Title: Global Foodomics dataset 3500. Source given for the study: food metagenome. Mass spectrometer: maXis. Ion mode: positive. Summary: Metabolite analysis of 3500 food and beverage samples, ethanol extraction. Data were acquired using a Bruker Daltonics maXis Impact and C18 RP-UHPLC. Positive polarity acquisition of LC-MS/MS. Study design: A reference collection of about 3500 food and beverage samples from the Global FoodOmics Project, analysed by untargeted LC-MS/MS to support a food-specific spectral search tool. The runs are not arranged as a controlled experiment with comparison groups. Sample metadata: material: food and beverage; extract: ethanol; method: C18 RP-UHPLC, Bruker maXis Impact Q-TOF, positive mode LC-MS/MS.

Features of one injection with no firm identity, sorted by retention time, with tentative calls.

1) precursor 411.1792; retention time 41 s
<peak mz="116.0709" i="141"/> C5H10NO2+
<peak mz="132.1007" i="258"/>
<peak mz="141.1035" i="145"/>
<peak mz="144.0665" i="264"/>
<peak mz="150.0911" i="626"/> C9H12NO+
<peak mz="154.0880" i="153"/>
<peak mz="163.0399" i="198"/>
<peak mz="166.0865" i="197"/> C9H12NO2+
<peak mz="180.1017" i="222"/> C10H14NO2+
<peak mz="198.1123" i="314"/> C10H16NO3+
<peak mz="216.1232" i="1000"/> C10H18NO4+ (C6H13NO4S lost)
<peak mz="248.0927" i="151"/>
<peak mz="276.0910" i="188"/>
<peak mz="325.1390" i="156"/> C15H21N2O6+ (CH10O2S lost)
<peak mz="327.1354" i="724"/>
<peak mz="328.1403" i="144"/>
<peak mz="357.1487" i="249"/> C16H25N2O5S+ (3 H2O lost)
<peak mz="375.1591" i="252"/> C16H27N2O6S+ (2 H2O lost)
What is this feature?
Likely formula C16H30N2O8S ([M+H]+, ion C16H31N2O8S+).
Possible structures for C16H30N2O8S [M+H]+ (probability): CSCCC(NC(=O)C(NCC(=O)C(O)C(O)C(O)CO)C(C)C)C(=O)O (in silico) 0.09; CSCCC(NC(=O)C(NCC1(O)OCC(O)C(O)C1O)C(C)C)C(=O)O (in silico) 0.04; not listed 0.87

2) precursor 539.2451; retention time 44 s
<peak mz="116.0707" i="150"/> C5H10NO2+
<peak mz="150.0907" i="132"/> C9H12NO+
<peak mz="198.1117" i="44"/> C10H16NO3+
<peak mz="199.1183" i="63"/>
<peak mz="215.1392" i="277"/> C10H19N2O3+
<peak mz="216.1225" i="328"/> C10H18NO4+
<peak mz="293.1497" i="1000"/> C15H21N2O4+
<peak mz="294.1533" i="184"/>
<peak mz="323.1606" i="129"/>
<peak mz="341.1702" i="433"/> C16H25N2O6+ (C6H14O7 lost)
<peak mz="342.1794" i="62"/>
<peak mz="346.1375" i="50"/>
<peak mz="359.1804" i="360"/> C16H27N2O7+ (C6H12O6 lost)
<peak mz="360.1858" i="69"/>
<peak mz="378.1763" i="373"/> C16H28NO9+ (C6H11NO4 lost)
<peak mz="503.2240" i="390"/> C22H35N2O11+ (2 H2O lost)
<peak mz="504.2265" i="92"/>
<peak mz="521.2336" i="166"/> C22H37N2O12+ (H2O lost)
Which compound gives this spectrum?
Likely formula C22H38N2O13 ([M+H]+, ion C22H39N2O13+).

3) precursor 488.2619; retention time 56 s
<peak mz="164.1070" i="89"/> C10H14NO+
<peak mz="194.1184" i="153"/> C11H16NO2+
<peak mz="212.1279" i="346"/> C11H18NO3+
<peak mz="213.1241" i="689"/> C10H17N2O3+
<peak mz="230.1388" i="1000"/> C11H20NO4+
<peak mz="231.1419" i="169"/>
<peak mz="248.1489" i="191"/> C11H22NO5+
<peak mz="261.1612" i="182"/>
<peak mz="291.1707" i="143"/> C16H23N2O3+ (C6H15NO6 lost)
<peak mz="309.1811" i="536"/> C16H25N2O4+ (C6H13NO5 lost)
<peak mz="310.1851" i="84"/>
<peak mz="337.1763" i="77"/> C17H25N2O5+ (C5H13NO4 lost)
<peak mz="339.1551" i="91"/> C16H23N2O6+ (C6H15NO3 lost)
<peak mz="404.2188" i="253"/> C21H30N3O5+ (CH8O4 lost)
<peak mz="405.2234" i="59"/>
<peak mz="434.2298" i="127"/> C22H32N3O6+ (3 H2O lost)
<peak mz="452.2381" i="321"/> C22H34N3O7+ (2 H2O lost)
<peak mz="453.2437" i="134"/>
What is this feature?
Likely formula C22H37N3O9 ([M+H]+, ion C22H38N3O9+).
Possible structures for C22H37N3O9 [M+H]+ (probability): CC(C)CC(NCC(=O)C(O)C(O)C(O)CO)C(=O)N1CCCC1C(=O)N1CCCC1C(=O)O (in silico) 0.09; CCC(C)C(NCC(=O)C(O)C(O)C(O)CO)C(=O)N1CCCC1C(=O)N1CCCC1C(=O)O (in silico) 0.05; not listed 0.86

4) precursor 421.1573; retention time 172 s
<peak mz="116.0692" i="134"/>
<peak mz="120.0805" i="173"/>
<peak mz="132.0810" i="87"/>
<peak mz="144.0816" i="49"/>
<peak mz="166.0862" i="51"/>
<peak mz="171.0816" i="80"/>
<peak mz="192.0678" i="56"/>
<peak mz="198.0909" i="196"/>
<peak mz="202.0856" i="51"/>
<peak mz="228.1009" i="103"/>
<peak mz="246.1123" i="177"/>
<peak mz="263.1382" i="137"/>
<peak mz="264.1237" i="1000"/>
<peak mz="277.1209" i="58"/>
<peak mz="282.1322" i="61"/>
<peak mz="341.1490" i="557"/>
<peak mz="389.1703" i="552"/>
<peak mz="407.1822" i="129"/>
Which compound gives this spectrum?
Small ions: 132.0810 C9H10N+, 120.0805 C8H10N+.

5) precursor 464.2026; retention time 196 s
<peak mz="114.0560" i="232"/>
<peak mz="125.0704" i="179"/> C6H9N2O+
<peak mz="130.0659" i="166"/> C9H8N+
<peak mz="144.0797" i="384"/> C10H10N+
<peak mz="156.0796" i="186"/>
<peak mz="159.0918" i="192"/> C10H11N2+
<peak mz="170.0603" i="263"/> C11H8NO+
<peak mz="171.0762" i="344"/> C7H11N2O3+
<peak mz="210.0909" i="203"/> C14H12NO+
<peak mz="235.0865" i="412"/> C15H11N2O+
<peak mz="240.1022" i="477"/> C15H14NO2+
<peak mz="258.1124" i="477"/> C15H16NO3+
<peak mz="276.1232" i="398"/> C15H18NO4+ (C7H12N2O4 lost)
<peak mz="283.1076" i="249"/> C16H15N2O3+ (C6H15NO5 lost)
<peak mz="285.1230" i="678"/> C16H17N2O3+ (C6H13NO5 lost)
<peak mz="303.1339" i="1000"/> C16H19N2O4+ (C6H11NO4 lost)
<peak mz="315.1204" i="349"/> C16H17N3O4+•
<peak mz="321.1455" i="216"/>
What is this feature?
Likely formula C22H29N3O8 ([M+H]+, ion C22H30N3O8+).
Possible structures for C22H29N3O8 [M+H]+ (probability): O=C(CNC(Cc1c[nH]c2ccccc12)C(=O)N1CCCC1C(=O)O)C(O)C(O)C(O)CO (in silico) 0.08; NC(Cc1cn(C2OC(CO)C(O)C(O)C2O)c2ccccc12)C(=O)N1CCCC1C(=O)O (in silico) 0.03; not listed 0.89

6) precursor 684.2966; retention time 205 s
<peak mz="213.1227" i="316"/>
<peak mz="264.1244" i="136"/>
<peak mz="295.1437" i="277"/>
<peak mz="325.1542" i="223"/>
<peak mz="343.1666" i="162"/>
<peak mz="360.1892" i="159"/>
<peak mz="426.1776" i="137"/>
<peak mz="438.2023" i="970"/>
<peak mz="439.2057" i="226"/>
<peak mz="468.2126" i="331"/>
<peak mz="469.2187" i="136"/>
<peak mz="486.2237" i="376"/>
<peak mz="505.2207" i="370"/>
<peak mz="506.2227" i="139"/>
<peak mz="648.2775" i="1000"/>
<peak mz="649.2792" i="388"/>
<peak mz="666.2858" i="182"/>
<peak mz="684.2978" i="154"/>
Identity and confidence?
Neutral losses: H2O to 666.2858, C12H20O10 to 360.1892.

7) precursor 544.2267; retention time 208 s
<peak mz="192.0666" i="42"/> C11H9N2Na+•
<peak mz="235.1044" i="91"/> C10H16N2NaO3+
<peak mz="285.1190" i="111"/>
<peak mz="287.1578" i="44"/> C11H24N2NaO5+
<peak mz="290.1084" i="51"/>
<peak mz="327.1293" i="89"/>
<peak mz="382.1714" i="296"/> C16H27N2NaO7+•
<peak mz="383.1751" i="100"/>
<peak mz="394.1721" i="55"/> C20H25N3NaO4+ (C5H10O5 lost)
<peak mz="411.1548" i="45"/> C22H23N2O6+ (C3H12NNaO3 lost)
<peak mz="416.1500" i="43"/>
<peak mz="424.1830" i="252"/> C21H27N3NaO5+ (C4H8O4 lost)
<peak mz="447.1760" i="81"/> C22H27N2O8+ (C3H8NNaO lost)
<peak mz="448.1816" i="66"/> C20H29N2NaO8+•
<peak mz="508.2084" i="91"/>
<peak mz="526.2172" i="48"/> C25H33N3NaO8+ (H2O lost)
<peak mz="541.3324" i="78"/>
<peak mz="544.2253" i="1000"/> C25H35N3NaO9+ (precursor)
Which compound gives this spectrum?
Likely formula C25H35N3O9 ([M+Na]+, ion C25H35N3NaO9+). Another ion of the same compound would help confirm this.

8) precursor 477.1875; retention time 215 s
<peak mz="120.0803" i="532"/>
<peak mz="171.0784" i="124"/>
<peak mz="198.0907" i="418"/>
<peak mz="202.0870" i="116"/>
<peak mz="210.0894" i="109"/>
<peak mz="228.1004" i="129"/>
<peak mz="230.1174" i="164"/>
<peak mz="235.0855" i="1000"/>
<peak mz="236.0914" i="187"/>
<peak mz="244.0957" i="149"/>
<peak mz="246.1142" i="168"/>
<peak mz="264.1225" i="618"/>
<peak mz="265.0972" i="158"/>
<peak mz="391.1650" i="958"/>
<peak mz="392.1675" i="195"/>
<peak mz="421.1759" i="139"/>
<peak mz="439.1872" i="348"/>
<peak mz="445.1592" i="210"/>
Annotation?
Small ions: 120.0803 C8H10N+.
